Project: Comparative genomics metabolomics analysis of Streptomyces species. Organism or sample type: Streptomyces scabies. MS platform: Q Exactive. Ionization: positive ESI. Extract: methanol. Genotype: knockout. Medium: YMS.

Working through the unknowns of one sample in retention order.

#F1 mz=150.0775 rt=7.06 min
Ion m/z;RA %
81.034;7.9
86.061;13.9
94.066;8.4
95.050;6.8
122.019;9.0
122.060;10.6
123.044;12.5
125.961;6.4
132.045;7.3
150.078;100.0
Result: Ion formula probably C6H8N5+. This scan alone may not settle the call.

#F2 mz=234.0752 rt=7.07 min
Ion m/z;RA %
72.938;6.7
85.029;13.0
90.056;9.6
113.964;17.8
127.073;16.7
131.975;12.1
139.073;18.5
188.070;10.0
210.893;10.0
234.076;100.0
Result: Precursor loses CH2O2 to 188.070. By mass alone: 90.056 C3H8NO2+, 85.029 C4H5O2+. Formula: undetermined. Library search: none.

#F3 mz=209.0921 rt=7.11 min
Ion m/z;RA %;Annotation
70.066;85.4;C4H8N+
85.040;59.8;C3H5N2O+
86.097;100.0;
98.061;37.4;C5H8NO+
113.035;53.7;C4H5N2O2+ loss of C6H8O
113.108;76.0;
138.128;19.2;
141.102;99.0;
169.097;73.0;
183.149;25.2;
Result: Ion formula probably C10H13N2O3+. Estimated probability 0.65.
Possible structures (probability): 1,7-diazatricyclo[7.3.0.03,7]dodecane-2,6,8-trione, O=C1C2CCC(=O)N2C(=O)C2CCCN12 as [M+H]+ 0.33 | Cyclo(Pro-Glu), O=C(O)CCC1NC(=O)C2CCCN2C1=O as [M+H-H2O]+ 0.07 | other 0.60

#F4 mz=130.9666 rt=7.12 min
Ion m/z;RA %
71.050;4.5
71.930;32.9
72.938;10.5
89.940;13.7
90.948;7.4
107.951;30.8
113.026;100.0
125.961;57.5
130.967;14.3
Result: Reads as inorganic or metal-containing ion. Estimated probability 0.80.

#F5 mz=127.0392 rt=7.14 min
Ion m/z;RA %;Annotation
81.034;15.7;C5H5O+ loss of CH2O2
81.070;9.6;
85.029;4.8;C4H5O2+ loss of C2H2O
85.051;37.6;
85.065;5.2;
96.008;3.9;
99.045;11.8;C5H7O2+ loss of CO
99.081;4.1;
109.029;29.0;C6H5O2+ loss of H2O
127.039;100.0;C6H7O3+ (precursor)
Result: Ion formula C6H7O3+; adduct and structure open. Likely class: Phenols. Estimated probability 1.00.

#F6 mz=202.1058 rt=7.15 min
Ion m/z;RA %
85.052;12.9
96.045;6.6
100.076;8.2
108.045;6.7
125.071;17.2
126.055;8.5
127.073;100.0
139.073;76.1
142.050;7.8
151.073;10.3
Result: Precursor loses C2H5NO2 to 127.073. By mass alone: 142.050 C6H8NO3+, 126.055 C6H8NO2+, 125.071 C6H9N2O+. Formula: undetermined. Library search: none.

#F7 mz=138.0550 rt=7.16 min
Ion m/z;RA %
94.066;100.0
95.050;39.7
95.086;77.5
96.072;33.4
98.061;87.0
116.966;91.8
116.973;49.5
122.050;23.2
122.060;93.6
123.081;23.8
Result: Ion formula probably C7H8NO2+. Some main peaks are unassigned, so the spectrum may be mixed.

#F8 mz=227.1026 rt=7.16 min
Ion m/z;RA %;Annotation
70.066;7.1;C4H8N+
71.069;4.4;
85.040;24.6;C3H5N2O+
113.035;24.5;C4H5N2O2+
113.108;23.1;C6H13N2+
141.102;50.5;C7H13N2O+ loss of C3H2O3
169.097;56.8;C8H13N2O2+ loss of C2H2O2
182.100;5.9;
210.095;9.1;
211.108;100.0;
Result: Ion C10H15N2O4+, likely [M+H]+ of C10H14N2O4; structure open. Likely class: Carboxylic acids and derivatives. Estimated probability 0.75.

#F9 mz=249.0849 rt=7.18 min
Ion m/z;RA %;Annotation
91.054;2.2;C7H7+
149.012;5.0;
152.071;3.7;C8H10NO2+ loss of C2H4NNaO2
163.050;3.6;C8H7N2O2+ loss of C2H7NaO2
183.113;7.0;
189.102;2.0;
207.026;3.8;
231.077;2.6;
231.115;5.8;
249.085;100.0;C10H14N2NaO4+ (precursor)
Result: Ion formula probably C10H14N2NaO4+. Likely class: Carboxylic acids and derivatives. This ion alone may not settle the call. Estimated probability 0.87.

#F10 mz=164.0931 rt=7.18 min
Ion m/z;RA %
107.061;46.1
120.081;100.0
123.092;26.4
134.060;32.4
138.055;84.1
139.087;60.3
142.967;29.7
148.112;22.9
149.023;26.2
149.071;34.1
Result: By mass alone: 123.092 C7H11N2+, 120.081 C8H10N+, 107.061 C6H7N2+. Formula: undetermined. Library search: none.

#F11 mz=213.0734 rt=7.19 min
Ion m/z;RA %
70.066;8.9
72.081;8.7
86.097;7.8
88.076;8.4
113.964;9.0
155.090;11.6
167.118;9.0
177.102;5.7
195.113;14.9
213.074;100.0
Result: Formula: undetermined. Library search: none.

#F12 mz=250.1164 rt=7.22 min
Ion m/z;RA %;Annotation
70.066;11.1;C4H8N+
109.052;7.8;C6H7NO+•
112.076;6.7;C6H10NO+
120.045;8.0;C7H6NO+
120.081;6.5;C8H10N+
134.027;10.5;
172.087;14.6;C10H10N3+ loss of H7NaO3
182.998;7.1;
190.100;7.6;
250.117;100.0;C10H17N3NaO3+ (precursor)
Result: Ion C10H17N3NaO3+, likely [M+Na]+ of C10H17N3O3; structure open. This ion alone may not settle the call. Estimated probability 0.84.

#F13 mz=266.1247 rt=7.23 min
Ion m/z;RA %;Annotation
136.062;100.0;C5H6N5+
150.078;21.3;C6H8N5+
151.081;10.6;
250.108;4.3;
Result: Ion formula probably C11H16N5O3+. Estimated probability 0.51.

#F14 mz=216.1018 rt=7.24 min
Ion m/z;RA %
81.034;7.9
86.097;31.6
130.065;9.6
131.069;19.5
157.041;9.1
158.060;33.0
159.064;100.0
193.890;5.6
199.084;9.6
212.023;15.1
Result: Ion C13H14NO2+, likely [M+H]+ of C13H13NO2; structure open. Some main peaks are unassigned, so the spectrum may be mixed.

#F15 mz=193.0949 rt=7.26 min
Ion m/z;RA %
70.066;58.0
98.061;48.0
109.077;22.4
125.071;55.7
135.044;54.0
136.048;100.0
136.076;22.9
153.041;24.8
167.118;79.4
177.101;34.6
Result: Ion formula C8H14N2NaO2+; adduct and structure open. This ion alone may not settle the call. Some main peaks are unassigned, so the spectrum may be mixed.

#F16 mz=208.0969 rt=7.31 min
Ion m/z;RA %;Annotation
96.045;20.7;C5H6NO+
97.053;29.5;
98.061;50.5;C5H8NO+
110.060;28.8;C6H8NO+ loss of C5H6O2
111.044;29.0;C6H7O2+ loss of C5H7NO
148.076;32.2;C9H10NO+ loss of C2H4O2
149.060;58.3;C9H9O2+ loss of C2H5NO
190.087;32.0;C11H12NO2+ loss of H2O
190.109;89.8;
208.097;100.0;C11H14NO3+ (precursor)
Result: Ion C11H14NO3+, likely [M+H]+ of C11H13NO3; structure open. Estimated probability 0.96.

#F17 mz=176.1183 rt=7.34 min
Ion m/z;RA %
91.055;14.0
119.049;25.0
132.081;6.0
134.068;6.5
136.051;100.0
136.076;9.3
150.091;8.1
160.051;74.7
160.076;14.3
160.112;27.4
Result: Ion formula C10H14N3+; adduct and structure open. This scan alone may not settle the call. Some main peaks are unassigned, so the spectrum may be mixed.

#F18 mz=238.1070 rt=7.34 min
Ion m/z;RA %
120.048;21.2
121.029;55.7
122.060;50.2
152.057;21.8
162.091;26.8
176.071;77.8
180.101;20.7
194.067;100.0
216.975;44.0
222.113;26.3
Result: By mass alone: 122.060 C7H8NO+. Formula: undetermined. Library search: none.

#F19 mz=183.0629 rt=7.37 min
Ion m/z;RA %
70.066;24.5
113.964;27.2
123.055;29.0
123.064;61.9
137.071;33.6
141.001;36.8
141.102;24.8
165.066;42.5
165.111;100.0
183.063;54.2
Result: By mass alone: 137.071 C7H9N2O+, 123.055 C6H7N2O+. Formula: undetermined. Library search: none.

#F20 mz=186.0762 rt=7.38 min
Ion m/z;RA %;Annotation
84.045;41.8;C4H6NO+
98.061;21.9;C5H8NO+ loss of C3H4O3
114.055;19.4;C5H8NO2+ loss of C3H4O2
126.055;100.0;C6H8NO2+ loss of C2H4O2
137.023;25.4;C7H5O3+ loss of CH7NO
138.055;19.0;C7H8NO2+ loss of CH4O2
140.071;36.3;C7H10NO2+ loss of CH2O2
144.066;29.8;C6H10NO3+ loss of C2H2O
168.065;29.5;
168.102;60.8;
Result: Ion C8H12NO4+, likely [M+H-2H2O]+ of C8H15NO6; structure open. This scan alone may not settle the call. Estimated probability 0.86.
Possible structures (probability): N-acetylglucosamine, CC(=O)NC1C(O)OC(CO)C(O)C1O as [M+H-2H2O]+ 0.20 | N-Acetyl-D-Mannosamine, CC(=O)NC(C=O)C(O)C(O)C(O)CO as [M+H-2H2O]+ 0.16 | CC(=O)NC1C2OCC(O2)C(O)C1O as [M+H-H2O]+ 0.06 | 2-Acetamidoglucal, CC(=O)NC1=COC(CO)C(O)C1O as [M+H-H2O]+ 0.03 | other 0.55

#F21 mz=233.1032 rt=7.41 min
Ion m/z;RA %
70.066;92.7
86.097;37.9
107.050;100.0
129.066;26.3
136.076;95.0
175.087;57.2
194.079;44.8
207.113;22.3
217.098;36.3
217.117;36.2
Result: By mass alone: 136.076 C8H10NO+, 129.066 C5H9N2O2+, 86.097 C5H12N+. Formula: undetermined. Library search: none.

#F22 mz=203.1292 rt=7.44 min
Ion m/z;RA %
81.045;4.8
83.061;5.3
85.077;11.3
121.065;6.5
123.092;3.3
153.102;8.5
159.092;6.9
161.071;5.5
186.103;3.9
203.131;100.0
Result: Precursor loses NH3 to 186.103. By mass alone: 159.092 C10H11N2+, 123.092 C7H11N2+, 85.077 C4H9N2+, 83.061 C4H7N2+, 81.045 C4H5N2+. Formula: undetermined. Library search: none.

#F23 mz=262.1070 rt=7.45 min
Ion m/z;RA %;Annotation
110.060;4.2;C6H8NO+
160.076;100.0;C10H10NO+
174.091;9.3;C11H12NO+ loss of C3H4O3
202.086;33.7;C12H12NO2+ loss of C2H4O2
262.107;73.9;C14H16NO4+ (precursor)
Result: Ion formula probably C14H16NO4+. Estimated probability 0.58.

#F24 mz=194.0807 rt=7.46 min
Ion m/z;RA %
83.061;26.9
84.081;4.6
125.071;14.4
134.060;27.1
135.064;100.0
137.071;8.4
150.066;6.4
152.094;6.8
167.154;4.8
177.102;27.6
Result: Precursor loses C2H4O2 to 134.060. By mass alone: 150.066 C7H8N3O+, 137.071 C7H9N2O+, 125.071 C6H9N2O+, 83.061 C4H7N2+. Formula: undetermined. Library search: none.

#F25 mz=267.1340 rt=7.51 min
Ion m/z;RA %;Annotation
120.081;100.0;C8H10N+
136.076;7.0;C8H10NO+
150.128;34.7;C10H16N+
152.057;7.7;
164.057;13.0;
207.113;15.9;C11H15N2O2+ loss of C2H4O2
221.128;15.1;C12H17N2O2+ loss of CH2O2
249.102;20.3;
249.124;13.7;C13H17N2O3+ loss of H2O
267.136;28.1;C13H19N2O4+ (precursor)
Result: Ion C13H19N2O4+, likely [M+H]+ of C13H18N2O4; structure open. Estimated probability 0.84.

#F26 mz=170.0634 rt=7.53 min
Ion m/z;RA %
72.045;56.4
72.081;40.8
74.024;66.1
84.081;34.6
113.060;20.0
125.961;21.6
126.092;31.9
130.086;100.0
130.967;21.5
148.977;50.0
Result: By mass alone: 84.081 C5H10N+. Formula: undetermined. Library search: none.

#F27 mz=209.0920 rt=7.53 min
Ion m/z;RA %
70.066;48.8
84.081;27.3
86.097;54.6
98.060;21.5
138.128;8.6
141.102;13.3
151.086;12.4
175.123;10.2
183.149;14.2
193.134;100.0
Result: Ion formula probably C10H13N2O3+.

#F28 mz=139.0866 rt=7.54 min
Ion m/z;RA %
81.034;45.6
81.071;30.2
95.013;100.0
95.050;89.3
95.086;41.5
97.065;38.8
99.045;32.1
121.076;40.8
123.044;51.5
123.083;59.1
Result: Ion formula probably C7H11N2O+.

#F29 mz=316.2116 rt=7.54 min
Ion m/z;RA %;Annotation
84.081;9.0;C5H10N+
85.065;9.2;C5H9O+
86.097;9.3;C5H12N+
99.045;14.0;C5H7O2+
102.092;8.6;C5H12NO+
115.039;10.7;C5H7O3+
159.065;31.5;C7H11O4+
176.092;18.1;C7H14NO4+
216.123;79.7;C10H18NO4+
316.212;100.0;C16H30NO5+ (precursor)
Result: Tentatively COC(=O)CCC(=O)OCCN1C(C)(C)CC(O)CC1(C)C (C16H29NO5, [M+H]+). Estimated probability 0.65.
Possible structures for C16H29NO5 [M+H]+ (probability): COC(=O)CCC(=O)OCCN1C(C)(C)CC(O)CC1(C)C 0.65 | C=C(CC(=O)OC)OOCCN1C(C)(C)CC(O)CC1(C)C 0.06 | COC(=O)CCC(=O)OCCN1C(C)(C)CCC(O)C1(C)C 0.03 | other 0.26

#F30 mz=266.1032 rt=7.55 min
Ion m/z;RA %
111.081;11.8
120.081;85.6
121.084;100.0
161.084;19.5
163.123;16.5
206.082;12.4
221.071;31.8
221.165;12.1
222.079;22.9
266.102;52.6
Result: Precursor loses C2H4O2 to 206.082. By mass alone: 120.081 C8H10N+, 111.081 C7H11O+. Formula: undetermined. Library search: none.

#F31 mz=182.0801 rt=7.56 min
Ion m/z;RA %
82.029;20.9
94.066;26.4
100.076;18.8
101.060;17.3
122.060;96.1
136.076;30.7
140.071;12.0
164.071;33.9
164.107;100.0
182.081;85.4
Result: Precursor loses H2O to 164.071, C2H2O to 140.071, CH2O2 to 136.076, C2H4O2 to 122.060. By mass alone: 140.071 C7H10NO2+, 136.076 C8H10NO+, 122.060 C7H8NO+, 101.060 C5H9O2+, 100.076 C5H10NO+, 94.066 C6H8N+, 82.029 C4H4NO+. Formula: undetermined. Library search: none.

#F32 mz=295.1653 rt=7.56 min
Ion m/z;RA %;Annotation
86.097;45.8;C5H12N+
91.055;10.6;C7H7+
119.049;11.8;C8H7O+
136.076;100.0;C8H10NO+
147.092;13.9;C9H11N2+
182.081;5.1;C9H12NO3+
295.165;9.2;C15H23N2O4+ (precursor)
Result: Likely Ile-Tyr, CCC(C)C(N)C(=O)NC(Cc1ccc(O)cc1)C(=O)O or a close isomer (C15H22N2O4, [M+H]+). Likely class: Carboxylic acids and derivatives. Estimated probability 0.74.
Possible structures for C15H22N2O4 [M+H]+ (probability): H-Leu-Tyr-OH, CC(C)CC(N)C(=O)NC(Cc1ccc(O)cc1)C(=O)O 0.30 | Ile-Tyr, CCC(C)C(N)C(=O)NC(Cc1ccc(O)cc1)C(=O)O 0.06 | H-Tyr-Leu-OH, CC(C)CC(NC(=O)C(N)Cc1ccc(O)cc1)C(=O)O 0.06 | other 0.58

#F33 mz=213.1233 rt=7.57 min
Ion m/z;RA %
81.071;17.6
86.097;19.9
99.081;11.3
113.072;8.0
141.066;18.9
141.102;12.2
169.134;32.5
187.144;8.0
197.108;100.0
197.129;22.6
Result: Ion formula probably C10H17N2O3+. This scan alone may not settle the call.

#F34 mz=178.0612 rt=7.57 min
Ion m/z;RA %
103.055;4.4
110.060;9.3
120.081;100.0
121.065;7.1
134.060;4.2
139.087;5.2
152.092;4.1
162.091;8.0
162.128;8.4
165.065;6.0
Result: By mass alone: 121.065 C8H9O+, 110.060 C6H8NO+. Formula: undetermined. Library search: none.
